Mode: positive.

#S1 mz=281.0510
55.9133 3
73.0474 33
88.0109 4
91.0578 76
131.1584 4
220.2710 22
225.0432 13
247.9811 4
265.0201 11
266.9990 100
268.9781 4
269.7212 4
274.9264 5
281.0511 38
Reads as siloxane background ion. Confidence 0.95. RT = 3.4 min

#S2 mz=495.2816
69.0705 4 C5H9+
70.0656 5 C4H8N+
86.0969 100 C5H12N+
116.0709 16 C5H10NO2+
171.0762 3
220.0486 8
239.1392 10 C12H19N2O3+
Ion formula probably C24H39N4O7+. Confidence 0.77. RT = 3.4 min

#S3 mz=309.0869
206.0838 8
235.0864 4
263.0813 100 C16H11N2O2+
281.0919 32 C16H13N2O3+
309.0867 39 precursor
Likely Flazin, O=C(O)c1cc2c([nH]c3ccccc32)c(-c2ccc(CO)o2)n1 (C17H12N2O4, [M+H]+). Confidence 0.76. RT = 3.5 min.
Possible structures for C17H12N2O4 [M+H]+ (probability): Flazin, O=C(O)c1cc2c([nH]c3ccccc32)c(-c2ccc(CO)o2)n1, p=0.76; none of these, p=0.24

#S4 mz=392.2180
60.0040 3
69.0705 18 C5H9+
78.0185 3
120.0439 3
148.0392 9 C8H6NO2+
149.0709 10 C8H9N2O+
165.0657 25 C8H9N2O2+
177.0658 6 C9H9N2O2+
205.1329 15
233.1284 100 C13H17N2O2+
261.1220 4
Ion formula probably C20H30N3O5+. Likely class: Carboxylic acids and derivatives. Confidence 0.77. RT = 3.5 min

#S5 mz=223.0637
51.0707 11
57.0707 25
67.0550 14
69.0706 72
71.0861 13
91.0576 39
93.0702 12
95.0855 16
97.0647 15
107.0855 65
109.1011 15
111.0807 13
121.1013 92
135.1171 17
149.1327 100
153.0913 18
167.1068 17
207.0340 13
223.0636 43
Low-mass fragments fit 111.0807 C7H11O+, 107.0855 C8H11+, 97.0647 C6H9O+, 95.0855 C7H11+, 93.0702 C7H9+, 71.0861 C5H11+. Formula: undetermined. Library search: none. RT = 3.5 min

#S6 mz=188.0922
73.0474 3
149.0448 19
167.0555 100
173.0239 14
Reads as siloxane background ion. Confidence 0.95. RT = 3.5 min

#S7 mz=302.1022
204.0654 26 C11H10NO3+
220.0291 5
232.0594 5
295.8359 5
302.1022 100 precursor
Ion formula probably C16H16NO5+. Confidence 0.54. RT = 3.5 min

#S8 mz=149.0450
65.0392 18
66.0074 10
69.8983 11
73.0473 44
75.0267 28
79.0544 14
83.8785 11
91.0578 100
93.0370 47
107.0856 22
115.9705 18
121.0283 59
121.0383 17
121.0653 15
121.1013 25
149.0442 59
Ion formula probably C5H9O5+. A better scan would help confirm this. Some main peaks are unassigned, so the spectrum may be mixed. RT = 3.5 min

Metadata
Organisms in the study include: Botrytis cinerea, Bacillus subtilis
MS platform: Q Exactive HF
Method: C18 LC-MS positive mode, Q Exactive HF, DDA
Dataset: Botrytis-Bacillus - Interaction
